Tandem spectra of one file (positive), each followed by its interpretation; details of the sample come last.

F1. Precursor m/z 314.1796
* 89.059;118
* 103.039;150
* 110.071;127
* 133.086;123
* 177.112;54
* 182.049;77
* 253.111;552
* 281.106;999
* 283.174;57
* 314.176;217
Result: C12H28NO8+; most likely C12H24O8 as [M+NH4]+. No structure assigned. Much of the strong signal is not assigned to this ion. Observed at 3.0 min.

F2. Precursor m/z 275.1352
* 159.065;35 <C8H10NNaO+•>
* 201.090;7
* 229.122;7
* 230.078;290 <C11H13NNaO3+>
* 243.112;16
* 247.111;6
* 247.145;8
* 257.090;18
* 257.129;44
* 275.136;999 <C13H20N2NaO3+ (precursor)>
Result: C13H20N2NaO3+; most likely C13H20N2O3 as [M+Na]+. No structure assigned. This ion alone may not settle the call. Estimated probability 0.71. Observed at 3.2 min.

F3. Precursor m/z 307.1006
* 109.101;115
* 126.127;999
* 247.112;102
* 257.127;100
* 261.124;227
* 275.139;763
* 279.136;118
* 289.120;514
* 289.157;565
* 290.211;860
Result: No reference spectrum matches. Formula: undetermined. By mass alone: 109.101 C8H13+. Observed at 3.5 min.

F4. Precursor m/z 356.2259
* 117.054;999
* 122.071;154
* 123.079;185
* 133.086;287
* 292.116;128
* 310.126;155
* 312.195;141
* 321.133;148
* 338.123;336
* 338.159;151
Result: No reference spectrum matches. Formula: undetermined. By mass alone: 133.086 C6H13O3+, 122.071 C6H8N3+, 117.054 C5H9O3+. Possible markers: 133.086 (polyethylene glycol unit). Observed at 4.4 min.

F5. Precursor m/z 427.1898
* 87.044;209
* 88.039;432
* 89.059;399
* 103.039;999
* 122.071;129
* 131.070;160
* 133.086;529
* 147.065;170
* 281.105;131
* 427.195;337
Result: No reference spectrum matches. Formula: undetermined. By mass alone: 147.065 C6H11O4+, 133.086 C6H13O3+, 131.070 C6H11O3+, 122.071 C6H8N3+, 103.039 C4H7O3+, 89.059 C4H9O2+, 88.039 C3H6NO2+, 87.044 C4H7O2+. Possible markers: 133.086 (polyethylene glycol unit), 89.059 (polyethylene glycol unit). Observed at 4.9 min.

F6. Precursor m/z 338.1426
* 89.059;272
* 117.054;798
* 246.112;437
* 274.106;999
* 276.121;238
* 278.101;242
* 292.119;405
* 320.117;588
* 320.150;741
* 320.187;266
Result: Best ion formula, uncertain: C13H24NO9+. This ion alone may not settle the call. Observed at 5.1 min.

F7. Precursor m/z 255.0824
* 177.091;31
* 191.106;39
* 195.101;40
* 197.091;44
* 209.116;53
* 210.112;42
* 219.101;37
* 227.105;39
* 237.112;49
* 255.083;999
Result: Probably not a sample metabolite as such: calcium adduct ion, CaC10H19N2OS+. Estimated probability 0.55. Observed at 5.1 min.

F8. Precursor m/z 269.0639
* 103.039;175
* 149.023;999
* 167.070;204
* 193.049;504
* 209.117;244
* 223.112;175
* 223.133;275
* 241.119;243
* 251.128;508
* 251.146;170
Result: C12H13O7+; most likely C12H12O7 as [M+H]+. No structure assigned. Observed at 7.3 min.

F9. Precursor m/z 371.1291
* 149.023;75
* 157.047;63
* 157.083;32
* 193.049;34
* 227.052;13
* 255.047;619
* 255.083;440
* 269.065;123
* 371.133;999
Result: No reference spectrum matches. Formula candidates: C15H24NaO9+ 0.74. The first would be C15H24O9 as [M+Na]+. If C15H24NaO9+: peaks explained: 269.065 C12H13O7+, 255.083 C10H16NaO6+, 255.047 C9H12NaO7+, 193.049 C10H9O4+, 157.083 C6H14NaO3+, 157.047 C5H10NaO4+, 149.023 C8H5O3+. Observed at 7.7 min.

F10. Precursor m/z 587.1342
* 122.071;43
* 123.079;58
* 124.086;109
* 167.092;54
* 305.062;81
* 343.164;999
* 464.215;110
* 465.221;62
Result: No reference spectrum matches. Formula: undetermined. By mass alone: 167.092 C7H11N4O+, 124.086 C6H10N3+. Observed at 8.5 min.

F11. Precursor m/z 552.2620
* 89.059;283 <C4H9O2+>
* 117.054;734 <C5H9O3+>
* 139.038;115 <C7H7O3+>
* 143.034;268 <C6H7O4+>
* 145.085;127 <C7H13O3+>
* 157.049;999 <C7H9O4+>
* 215.090;126 <C10H15O5+>
* 245.101;660 <C11H17O6+>
* 520.163;322
* 534.383;119
Result: C24H42NO13+; most likely C24H38O13 as [M+NH4]+. No structure assigned. Estimated probability 0.76. Observed at 10.6 min.

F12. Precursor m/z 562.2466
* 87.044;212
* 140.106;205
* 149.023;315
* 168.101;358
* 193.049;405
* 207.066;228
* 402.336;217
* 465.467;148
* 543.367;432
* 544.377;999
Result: Composition C25H40NO13+; not identified further. This ion alone may not settle the call. Observed at 10.8 min.

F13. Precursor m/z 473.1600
* 149.023;124 <C8H5O3+>
* 159.065;203 <C7H11O4+>
* 193.049;99 <C10H9O4+>
* 341.064;84
* 353.120;287 <C15H22NaO8+>
* 359.075;93
* 385.090;271
* 413.140;999 <C17H26NaO10+>
* 429.116;259
* 473.159;587 <C19H30NaO12+ (precursor)>
Result: [M+Na]+ of C19H30O12; a weak lead is CC(=O)OCC(COC(C)=O)OCC(COC(COC(C)=O)COC(C)=O)OC(C)=O or something close to it. Class: Carboxylic acids and derivatives. Estimated probability 0.50. Observed at 11.1 min.
Chance of each structure for C19H30O12 [M+Na]+: 0.22 CC(=O)OCC(COC(C)=O)OCC(COC(COC(C)=O)COC(C)=O)OC(C)=O | 0.12 CC(=O)OCC(COCC(COC(C)=O)OC(COC(C)=O)COC(C)=O)OC(C)=O | 0.03 CC(=O)OCC(COCC(COCC(COC(C)=O)OC(C)=O)OC(C)=O)OC(C)=O (in silico) | 0.03 CC(=O)OCC(COCC(COC(C)=O)OC(C)=O)OCC(COC(C)=O)OC(C)=O (in silico) | 0.60 something else

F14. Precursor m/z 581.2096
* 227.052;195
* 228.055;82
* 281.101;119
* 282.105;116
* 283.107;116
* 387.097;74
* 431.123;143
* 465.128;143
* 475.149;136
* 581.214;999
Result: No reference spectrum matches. Formula: undetermined. Observed at 11.6 min.

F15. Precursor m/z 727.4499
* 87.043;10 <C4H7O2+>
* 177.123;6
* 404.062;7
* 480.908;7
* 578.930;6
* 673.415;13
* 691.433;26
* 709.440;175 <C41H61N2O8+>
* 710.441;36
* 727.451;999 <C41H63N2O9+ (precursor)>
Result: C41H63N2O9+; most likely C41H62N2O9 as [M+H]+. No structure assigned. Estimated probability 0.73. Observed at 11.8 min.

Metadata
Source given for the study: environmental samples
Acquired on: LTQ Orbitrap Elite
Run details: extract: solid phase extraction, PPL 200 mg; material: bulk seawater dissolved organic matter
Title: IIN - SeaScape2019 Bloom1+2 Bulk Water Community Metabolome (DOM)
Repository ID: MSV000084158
